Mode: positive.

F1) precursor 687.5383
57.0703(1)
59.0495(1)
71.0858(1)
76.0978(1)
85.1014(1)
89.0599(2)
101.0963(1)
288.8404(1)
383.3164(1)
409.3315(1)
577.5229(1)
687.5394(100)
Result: Fragments with one fitting formula: 89.0599 C4H9O2+, 85.1014 C6H13+, 71.0858 C5H11+, 59.0495 C3H7O+, 57.0703 C4H9+. Tentative formulas, best first: C39H75O9+, score 0.47. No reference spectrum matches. RT 23.9 min.

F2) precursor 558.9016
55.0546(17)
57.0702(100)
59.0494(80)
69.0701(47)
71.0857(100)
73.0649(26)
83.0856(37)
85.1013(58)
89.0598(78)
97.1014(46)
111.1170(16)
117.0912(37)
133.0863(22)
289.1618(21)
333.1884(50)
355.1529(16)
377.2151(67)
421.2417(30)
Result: Fragments with one fitting formula: 133.0863 C6H13O3+, 111.1170 C8H15+, 97.1014 C7H13+, 89.0598 C4H9O2+, 85.1013 C6H13+, 83.0856 C6H11+, 71.0857 C5H11+, 69.0701 C5H9+, 59.0494 C3H7O+, 57.0702 C4H9+, 55.0546 C4H7+. No formula scored well. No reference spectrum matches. RT 22.5 min.

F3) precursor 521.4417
57.0338(3)
57.0702(61) (C4H9+)
59.0494(24) (C3H7O+)
69.0701(12) (C5H9+)
71.0857(64) (C5H11+)
73.0649(8) (C4H9O+)
83.0856(8) (C6H11+)
85.1014(42) (C6H13+)
87.0443(10) (C4H7O2+)
89.0599(100)
97.1014(8) (C7H13+)
99.1172(5) (C7H15+)
111.1170(3)
117.0914(6) (C6H13O2+)
131.1068(6) (C7H15O2+)
133.0861(7)
333.1885(5)
377.2144(5)
Result: Likely formula C29H60O7 ([M+H]+, ion C29H61O7+). RT 22.3 min.
Ranked candidates for C29H60O7 [M+H]+: CCCCCCCCCCCCCOCC(C)OCC(C)OCC(C)OCC(C)OCCOCCO 0.09; CCCCCCCCCCCCCCOCC(C)OCC(C)OCC(C)OCCOCCOCCO 0.06; CCCCCCCCCCCCCCCOCC(C)OCC(C)OCCOCCOCCOCCO 0.05; other 0.80

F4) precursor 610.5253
57.0702(90) (C4H9+)
59.0494(55) (C3H7O+)
69.0701(13) (C5H9+)
71.0857(100) (C5H11+)
83.0857(6) (C6H11+)
85.1013(79) (C6H13+)
87.0443(11) (C4H7O2+)
87.0806(15) (C5H11O+)
89.0599(87)
97.1014(9) (C7H13+)
99.1171(14) (C7H15+)
103.0756(15) (C5H11O2+)
111.1171(8) (C8H15+)
113.1327(9) (C8H17+)
117.0912(16) (C6H13O2+)
127.1485(8) (C9H19+)
131.1067(8) (C7H15O2+)
133.0861(24)
Result: [M+NH4]+ of C33H68O8; a weak lead is CCCCCCCCCCCCCCOCC(C)OCC(C)OCC(C)OCC(C)OCC(C)OCCOCCO or something close to it. RT 23.0 min.
Ranked candidates for C33H68O8 [M+NH4]+: CCCCCCCCCCCCCCCOCC(C)OCC(C)OCC(C)OCC(C)OCCOCCOCCO 0.20; CCCCCCCCCCCCCCOCC(C)OCC(C)OCC(C)OCC(C)OCC(C)OCCOCCO 0.11; other 0.69

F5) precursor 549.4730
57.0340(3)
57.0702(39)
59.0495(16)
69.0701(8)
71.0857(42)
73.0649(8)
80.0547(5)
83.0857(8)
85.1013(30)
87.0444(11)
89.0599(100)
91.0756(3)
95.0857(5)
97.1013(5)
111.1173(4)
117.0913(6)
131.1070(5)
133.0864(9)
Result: Tentative formulas, best first: C31H65O7+, score 0.67. If right, neutral C31H64O7, [M+H]+. Under C31H65O7+: fragment formulas: 131.1070 C7H15O2+, 117.0913 C6H13O2+, 97.1013 C7H13+, 95.0857 C7H11+, 87.0444 C4H7O2+, 85.1013 C6H13+, 83.0857 C6H11+, 73.0649 C4H9O+, 71.0857 C5H11+, 69.0701 C5H9+, 59.0495 C3H7O+, 57.0702 C4H9+. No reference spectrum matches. RT 23.5 min.

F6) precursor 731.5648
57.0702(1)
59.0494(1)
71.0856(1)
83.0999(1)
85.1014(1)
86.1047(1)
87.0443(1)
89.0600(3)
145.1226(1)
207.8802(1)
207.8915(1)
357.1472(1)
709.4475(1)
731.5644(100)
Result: Fragments with one fitting formula: 145.1226 C8H17O2+, 89.0600 C4H9O2+, 87.0443 C4H7O2+, 85.1014 C6H13+, 71.0856 C5H11+, 59.0494 C3H7O+, 57.0702 C4H9+. Tentative formulas, best first: C41H79O10+, score 0.30. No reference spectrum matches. RT 23.6 min.

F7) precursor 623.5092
55.0545(3)
57.0702(57) (C4H9+)
59.0494(18) (C3H7O+)
69.0701(14) (C5H9+)
71.0857(67) (C5H11+)
73.0649(15) (C4H9O+)
83.0856(12) (C6H11+)
85.1013(45) (C6H13+)
87.0443(10) (C4H7O2+)
89.0599(100)
97.1014(11) (C7H13+)
99.1169(5) (C7H15+)
111.1169(5) (C8H15+)
117.0910(7) (C6H13O2+)
133.0861(9)
177.1122(8)
333.1875(5)
377.2143(6)
Result: Likely formula C34H70O9 ([M+H]+, ion C34H71O9+). RT 22.6 min.
Ranked candidates for C34H70O9 [M+H]+: CCCCCCCCCCCCCCCCCCOCCOCCOCCOCCOCCOCCOCCOCCO 0.30; CCCCCCCCCCCCCCCCOCC(C)OCC(C)OCCOCCOCCOCCOCCOCCO 0.05; other 0.65

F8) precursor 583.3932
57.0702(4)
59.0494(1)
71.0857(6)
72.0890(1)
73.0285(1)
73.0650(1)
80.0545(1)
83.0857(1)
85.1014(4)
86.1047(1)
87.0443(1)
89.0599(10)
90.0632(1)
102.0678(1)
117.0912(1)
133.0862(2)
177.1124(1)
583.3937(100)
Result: Fragments with one fitting formula: 133.0862 C6H13O3+, 117.0912 C6H13O2+, 89.0599 C4H9O2+, 87.0443 C4H7O2+, 85.1014 C6H13+, 83.0857 C6H11+, 73.0650 C4H9O+, 73.0285 C3H5O2+, 71.0857 C5H11+, 59.0494 C3H7O+, 57.0702 C4H9+. No formula scored well. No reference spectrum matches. RT 22.4 min.

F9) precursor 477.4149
55.0545(7) (C4H7+)
57.0338(5) (C3H5O+)
57.0702(98) (C4H9+)
59.0494(61) (C3H7O+)
69.0700(19) (C5H9+)
71.0857(100) (C5H11+)
83.0857(11) (C6H11+)
85.1013(67) (C6H13+)
87.0442(7) (C4H7O2+)
87.0806(13) (C5H11O+)
89.0599(49)
97.1014(15) (C7H13+)
99.1170(9) (C7H15+)
103.0755(20) (C5H11O2+)
117.0911(11) (C6H13O2+)
133.0862(13)
333.1886(7)
377.2161(8)
Result: Best ion formula, uncertain: C27H57O6+. RT 22.5 min.
Ranked candidates for C27H56O6 [M+H]+: CCCCCCCCCCCCCCOCC(C)OCC(C)OCC(C)OCCOCCO 0.06; CCCCCCCCCCCCOCC(C)OCC(C)OCC(C)OCC(C)OCC(C)O (in silico) 0.05; CCCCCCCCCCCCCOCC(C)OCC(C)OCC(C)OCC(C)OCCO (in silico) 0.04; other 0.85

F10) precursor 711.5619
57.0702(77) (C4H9+)
59.0494(16) (C3H7O+)
69.0701(10) (C5H9+)
71.0857(80) (C5H11+)
73.0649(24) (C4H9O+)
83.0857(11) (C6H11+)
85.1013(55) (C6H13+)
87.0443(15) (C4H7O2+)
87.0806(4)
89.0599(100)
97.1014(9) (C7H13+)
99.1170(7) (C7H15+)
111.1171(4)
113.1327(3)
117.0912(15) (C6H13O2+)
131.1071(3)
133.0862(15)
177.1125(8)
Result: [M+H]+ of C38H78O11; a weak lead is CCCCCCCCCCCCCCCCCCOCCOCCOCCOCCOCCOCCOCCOCCOCCOCCO or something close to it. Likely class: Organooxygen compounds. RT 22.5 min.
Ranked candidates for C38H78O11 [M+H]+: CCCCCCCCCCCCCCCCCCOCCOCCOCCOCCOCCOCCOCCOCCOCCOCCO 0.11; CCCCCCCCCCCCCCOCC(C)OCC(C)OCC(C)OCC(C)OCCOCCOCCOCCOCCOCCO 0.10; CCCCCCCCCCCCCCCOCC(C)OCC(C)OCC(C)OCCOCCOCCOCCOCCOCCOCCO 0.04; other 0.75

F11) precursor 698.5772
57.0702(81) (C4H9+)
59.0494(30) (C3H7O+)
69.0700(7) (C5H9+)
71.0857(100) (C5H11+)
73.0649(13) (C4H9O+)
83.0856(10) (C6H11+)
85.1013(67) (C6H13+)
87.0443(15) (C4H7O2+)
87.0806(8) (C5H11O+)
89.0599(99)
97.1013(10) (C7H13+)
99.1170(13) (C7H15+)
111.1170(7) (C8H15+)
113.1325(8) (C8H17+)
117.0912(18) (C6H13O2+)
131.1068(7) (C7H15O2+)
133.0861(29)
177.1123(9)
Result: [M+NH4]+ of C37H76O10; a weak lead is CCCCCCCCCCCCCCOCC(C)OCC(C)OCC(C)OCC(C)OCC(C)OCCOCCOCCOCCO or something close to it. RT 22.7 min.

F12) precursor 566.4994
57.0338(7) (C3H5O+)
57.0702(72) (C4H9+)
59.0494(70) (C3H7O+)
69.0701(11) (C5H9+)
71.0857(87) (C5H11+)
83.0858(9) (C6H11+)
85.1013(59) (C6H13+)
87.0444(7) (C4H7O2+)
87.0806(22) (C5H11O+)
89.0599(52)
90.9768(32)
97.1015(10) (C7H13+)
99.1172(10) (C7H15+)
103.0755(23) (C5H11O2+)
111.1171(7) (C8H15+)
117.0911(17) (C6H13O2+)
158.9643(67)
226.9518(100)
Result: Likely formula C31H64O7 ([M+NH4]+, ion C31H68NO7+). RT 23.3 min.
Ranked candidates for C31H64O7 [M+NH4]+: CCCCCCCCCCCCCCCOCC(C)OCC(C)OCC(C)OCC(C)OCCOCCO 0.11; CCCCCCCCCCCCCCCCOCC(C)OCC(C)OCC(C)OCCOCCOCCO (in silico) 0.07; CCCCCCCCCCCCCOCC(C)OCC(C)OCC(C)OCC(C)OCC(C)OCC(C)O (in silico) 0.05; other 0.77

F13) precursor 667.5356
57.0702(66) (C4H9+)
59.0494(24) (C3H7O+)
69.0701(9) (C5H9+)
71.0857(67) (C5H11+)
73.0649(14) (C4H9O+)
83.0857(4) (C6H11+)
85.1014(42) (C6H13+)
87.0443(11) (C4H7O2+)
87.0807(5) (C5H11O+)
89.0599(100)
97.1014(6) (C7H13+)
99.1170(6) (C7H15+)
111.1169(4)
113.1327(3)
117.0912(10) (C6H13O2+)
131.1069(5) (C7H15O2+)
133.0862(10)
177.1126(8)
Result: [M+H]+ of C36H74O10; a weak lead is CCCCCCCCCCCCCCCCCCOCCOCCOCCOCCOCCOCCOCCOCCOCCO or something close to it. RT 22.3 min.
Ranked candidates for C36H74O10 [M+H]+: CCCCCCCCCCCCCCCCCCOCCOCCOCCOCCOCCOCCOCCOCCOCCO 0.53; other 0.47

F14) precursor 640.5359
57.0702(79) (C4H9+)
59.0494(13) (C3H7O+)
69.0700(14) (C5H9+)
71.0857(100) (C5H11+)
73.0649(20) (C4H9O+)
83.0856(17) (C6H11+)
85.1013(72) (C6H13+)
87.0442(13) (C4H7O2+)
87.0807(7) (C5H11O+)
89.0598(100)
97.1014(22) (C7H13+)
99.1170(13) (C7H15+)
111.1169(11) (C8H15+)
113.1326(6) (C8H17+)
117.0912(23) (C6H13O2+)
131.1069(6) (C7H15O2+)
133.0861(25)
177.1123(9)
Result: [M+NH4]+ of C34H70O9; a weak lead is CCCCCCCCCCCCCCCCCCOCCOCCOCCOCCOCCOCCOCCOCCO or something close to it. Likely class: Organooxygen compounds. RT 22.9 min.
Ranked candidates for C34H70O9 [M+NH4]+: CCCCCCCCCCCCCCCCCCOCCOCCOCCOCCOCCOCCOCCOCCO 0.41; other 0.59

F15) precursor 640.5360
57.0702(81) (C4H9+)
59.0494(26) (C3H7O+)
69.0700(9) (C5H9+)
71.0857(98) (C5H11+)
73.0649(11) (C4H9O+)
83.0856(8) (C6H11+)
85.1013(67) (C6H13+)
87.0442(14) (C4H7O2+)
87.0805(8) (C5H11O+)
89.0598(100)
97.1013(11) (C7H13+)
99.1170(14) (C7H15+)
111.1169(9) (C8H15+)
113.1327(8) (C8H17+)
117.0912(18) (C6H13O2+)
127.1483(7) (C9H19+)
133.0861(23)
177.1122(10)
Result: [M+NH4]+ of C34H70O9; a weak lead is CCCCCCCCCCCCCCCCCCOCCOCCOCCOCCOCCOCCOCCOCCO or something close to it. RT 22.5 min.
Ranked candidates for C34H70O9 [M+NH4]+: CCCCCCCCCCCCCCCCCCOCCOCCOCCOCCOCCOCCOCCOCCO 0.41; other 0.59

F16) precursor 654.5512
57.0702(63) (C4H9+)
59.0494(29) (C3H7O+)
69.0701(8) (C5H9+)
71.0857(76) (C5H11+)
73.0649(9) (C4H9O+)
83.0858(5) (C6H11+)
85.1013(50) (C6H13+)
87.0442(12) (C4H7O2+)
87.0806(5) (C5H11O+)
89.0598(100)
97.1014(8) (C7H13+)
99.1170(9) (C7H15+)
111.1171(5) (C8H15+)
113.1328(6) (C8H17+)
117.0912(11) (C6H13O2+)
131.1068(9) (C7H15O2+)
133.0861(14)
177.1124(6)
Result: [M+NH4]+ of C35H72O9; a weak lead is CCCCCCCCCCCCCCOCC(C)OCC(C)OCC(C)OCC(C)OCC(C)OCCOCCOCCO or something close to it. RT 22.8 min.
Ranked candidates for C35H72O9 [M+NH4]+: CCCCCCCCCCCCCCOCC(C)OCC(C)OCC(C)OCC(C)OCC(C)OCCOCCOCCO 0.33; CCCCCCCCCCCCCCCOCC(C)OCC(C)OCC(C)OCC(C)OCCOCCOCCOCCO 0.10; CCCCCCCCCCCCCOCC(C)OCC(C)OCC(C)OCC(C)OCC(C)OCC(C)OCCOCCO 0.07; other 0.50

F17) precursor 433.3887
57.0338(5) (C3H5O+)
57.0702(95) (C4H9+)
59.0494(64) (C3H7O+)
69.0701(11) (C5H9+)
71.0857(100) (C5H11+)
83.0857(5) (C6H11+)
85.1013(66) (C6H13+)
87.0807(6) (C5H11O+)
89.0598(14)
97.1015(6) (C7H13+)
99.1171(7) (C7H15+)
103.0754(10) (C5H11O2+)
111.1170(4)
113.1327(3)
117.0913(8) (C6H13O2+)
125.1326(2)
138.8976(2)
Result: Likely formula C25H52O5 ([M+H]+, ion C25H53O5+). Likely class: Organooxygen compounds. RT 22.8 min.
Ranked candidates for C25H52O5 [M+H]+: CCCCCCCCCCCCCOCC(C)OCC(C)OCC(C)OCC(C)O (in silico) 0.16; other 0.84

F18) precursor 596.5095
57.0702(50) (C4H9+)
59.0494(25) (C3H7O+)
69.0701(6) (C5H9+)
71.0857(63) (C5H11+)
73.0650(8) (C4H9O+)
83.0856(5) (C6H11+)
85.1013(41) (C6H13+)
87.0442(9) (C4H7O2+)
87.0806(5) (C5H11O+)
89.0598(100)
97.1014(5) (C7H13+)
99.1170(7) (C7H15+)
113.1326(5) (C8H17+)
117.0910(8) (C6H13O2+)
131.1068(11) (C7H15O2+)
133.0860(11)
147.1016(5) (C7H15O3+)
197.2268(4)
Result: Likely formula C32H66O8 ([M+NH4]+, ion C32H70NO8+). RT 22.5 min.
Ranked candidates for C32H66O8 [M+NH4]+: CCCCCCCCCCCCCCCCCCOCCOCCOCCOCCOCCOCCOCCO 0.49; other 0.51

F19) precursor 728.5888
57.0702(69) (C4H9+)
59.0494(10) (C3H7O+)
69.0701(10) (C5H9+)
71.0857(80) (C5H11+)
73.0649(26) (C4H9O+)
83.0857(11) (C6H11+)
85.0650(3)
85.1014(53) (C6H13+)
87.0443(14) (C4H7O2+)
89.0599(100)
97.1014(14) (C7H13+)
99.1170(9) (C7H15+)
111.1170(8) (C8H15+)
113.1327(4) (C8H17+)
117.0912(20) (C6H13O2+)
129.0913(4)
133.0862(23)
177.1124(9)
Result: [M+NH4]+ of C38H78O11; a weak lead is CCCCCCCCCCCCCCCCCCOCCOCCOCCOCCOCCOCCOCCOCCOCCOCCO or something close to it. RT 22.7 min.
Ranked candidates for C38H78O11 [M+NH4]+: CCCCCCCCCCCCCCCCCCOCCOCCOCCOCCOCCOCCOCCOCCOCCOCCO 0.51; other 0.49

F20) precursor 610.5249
57.0702(84) (C4H9+)
59.0494(23) (C3H7O+)
69.0700(15) (C5H9+)
71.0857(100) (C5H11+)
73.0649(11) (C4H9O+)
83.0856(18) (C6H11+)
85.1013(72) (C6H13+)
87.0442(9) (C4H7O2+)
87.0806(9) (C5H11O+)
89.0599(71)
97.1014(25) (C7H13+)
99.1170(13) (C7H15+)
111.1171(14) (C8H15+)
113.1326(9) (C8H17+)
117.0913(14) (C6H13O2+)
125.1329(6) (C9H17+)
127.1483(8) (C9H19+)
133.0862(15)
Result: [M+NH4]+ of C33H68O8; a weak lead is CCCCCCCCCCCCCCOCC(C)OCC(C)OCC(C)OCC(C)OCC(C)OCCOCCO or something close to it. RT 23.4 min.
Ranked candidates for C33H68O8 [M+NH4]+: CCCCCCCCCCCCCCCOCC(C)OCC(C)OCC(C)OCC(C)OCCOCCOCCO 0.20; CCCCCCCCCCCCCCOCC(C)OCC(C)OCC(C)OCC(C)OCC(C)OCCOCCO 0.11; other 0.69

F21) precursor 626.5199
57.0702(76) (C4H9+)
59.0494(15) (C3H7O+)
69.0701(9) (C5H9+)
71.0857(96) (C5H11+)
73.0649(17) (C4H9O+)
83.0857(10) (C6H11+)
85.1014(67) (C6H13+)
87.0443(17) (C4H7O2+)
87.0806(5) (C5H11O+)
89.0599(100)
97.1014(13) (C7H13+)
99.1170(13) (C7H15+)
111.1171(8) (C8H15+)
113.1325(5) (C8H17+)
117.0913(20) (C6H13O2+)
127.1483(6) (C9H19+)
133.0861(31)
177.1123(9)
Result: [M+NH4]+ of C33H68O9; a weak lead is CCCCCCCCCCCCCCOCC(C)OCC(C)OCC(C)OCCOCCOCCOCCOCCO or something close to it. RT 22.3 min.

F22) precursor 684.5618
57.0702(64) (C4H9+)
59.0494(15) (C3H7O+)
69.0701(10) (C5H9+)
71.0857(74) (C5H11+)
73.0649(20) (C4H9O+)
83.0857(12) (C6H11+)
85.1013(52) (C6H13+)
87.0442(14) (C4H7O2+)
89.0599(100)
97.1014(13) (C7H13+)
99.1170(7) (C7H15+)
111.1170(8) (C8H15+)
113.1327(4) (C8H17+)
117.0912(17) (C6H13O2+)
131.1069(4)
133.0861(18)
177.1123(11)
359.0289(4)
Result: Likely formula C36H74O10 ([M+NH4]+, ion C36H78NO10+). RT 22.8 min.
Ranked candidates for C36H74O10 [M+NH4]+: CCCCCCCCCCCCOCC(C)OCC(C)OCC(C)OCC(C)OCC(C)OCC(C)OCCOCCOCCO 0.23; CCCCCCCCCCCCCCCCCCOCCOCCOCCOCCOCCOCCOCCOCCOCCO 0.06; CCCCCCCCCCCCCCOCC(C)OCC(C)OCC(C)OCC(C)OCCOCCOCCOCCOCCO 0.04; other 0.67

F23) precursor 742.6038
57.0701(59) (C4H9+)
59.0494(22) (C3H7O+)
69.0701(6) (C5H9+)
71.0856(67) (C5H11+)
73.0649(15) (C4H9O+)
83.0856(5) (C6H11+)
85.1013(44) (C6H13+)
87.0442(10) (C4H7O2+)
87.0806(4) (C5H11O+)
89.0598(100)
97.1014(5) (C7H13+)
99.1170(8) (C7H15+)
111.1170(4) (C8H15+)
113.1326(5) (C8H17+)
117.0911(13) (C6H13O2+)
131.1069(7) (C7H15O2+)
133.0861(15)
177.1123(10)
Result: Likely formula C39H80O11 ([M+NH4]+, ion C39H84NO11+). RT 22.5 min.
Ranked candidates for C39H80O11 [M+NH4]+: CCCCCCCCCCCCOCCOCCOCCOCCOCCOCCOCCOCCOCCOCCOCCCCCCC 0.05; CCCCCCCCCCCCOCCOCCOCCOCC(C)OCC(C)OCC(C)OCC(C)OCC(C)OCC(C)OCC(C)O (in silico) 0.05; CCCCCCCCCCCCOCC(C)OCC(C)OCC(C)OCC(C)OCC(C)OCC(C)OCC(C)OCCOCCOCCO (in silico) 0.03; other 0.87

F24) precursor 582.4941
57.0702(55) (C4H9+)
59.0494(8) (C3H7O+)
69.0701(7) (C5H9+)
71.0857(65) (C5H11+)
73.0649(15) (C4H9O+)
83.0856(6) (C6H11+)
85.1013(46) (C6H13+)
87.0442(9) (C4H7O2+)
87.0807(4)
89.0599(100)
97.1014(7) (C7H13+)
99.1170(8) (C7H15+)
111.1170(4) (C8H15+)
113.1325(4)
117.0912(7) (C6H13O2+)
131.1069(7) (C7H15O2+)
133.0861(9)
177.1124(11)
Result: Likely formula C31H64O8 ([M+NH4]+, ion C31H68NO8+). RT 22.4 min.
Ranked candidates for C31H64O8 [M+NH4]+: CCCCCCCCCCCCOCC(C)OCC(C)OCC(C)OCC(C)OCC(C)OCCOCCO 0.09; CCCCCCCCCCCCCOCC(C)OCC(C)OCC(C)OCC(C)OCCOCCOCCO 0.04; other 0.87

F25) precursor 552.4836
57.0338(5) (C3H5O+)
57.0702(79) (C4H9+)
59.0494(53) (C3H7O+)
69.0700(12) (C5H9+)
71.0857(100) (C5H11+)
83.0858(8) (C6H11+)
85.1014(69) (C6H13+)
87.0442(10) (C4H7O2+)
87.0806(17) (C5H11O+)
89.0599(73)
97.1015(11) (C7H13+)
99.1171(15) (C7H15+)
103.0755(19) (C5H11O2+)
111.1172(4) (C8H15+)
113.1328(6) (C8H17+)
117.0912(15) (C6H13O2+)
127.1485(5) (C9H19+)
133.0862(15)
Result: Likely formula C30H62O7 ([M+NH4]+, ion C30H66NO7+). RT 22.8 min.
Ranked candidates for C30H62O7 [M+NH4]+: CCCCCCCCCCCCOCC(C)OCC(C)OCC(C)OCC(C)OCC(C)OCC(C)O 0.38; CCCCCCCCCCCCCCCOCC(C)OCC(C)OCC(C)OCCOCCOCCO 0.05; other 0.57

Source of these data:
Acquired on: Q Exactive HF
Study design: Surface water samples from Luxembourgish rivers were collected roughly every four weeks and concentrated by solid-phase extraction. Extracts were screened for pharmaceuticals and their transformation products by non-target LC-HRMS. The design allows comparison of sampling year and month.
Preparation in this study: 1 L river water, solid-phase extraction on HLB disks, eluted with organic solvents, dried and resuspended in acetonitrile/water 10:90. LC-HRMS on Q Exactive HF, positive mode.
Material: river surface water
Setting: river, Luxembourg monitoring
Method: LC-HRMS Q Exactive HF, positive mode
Extract: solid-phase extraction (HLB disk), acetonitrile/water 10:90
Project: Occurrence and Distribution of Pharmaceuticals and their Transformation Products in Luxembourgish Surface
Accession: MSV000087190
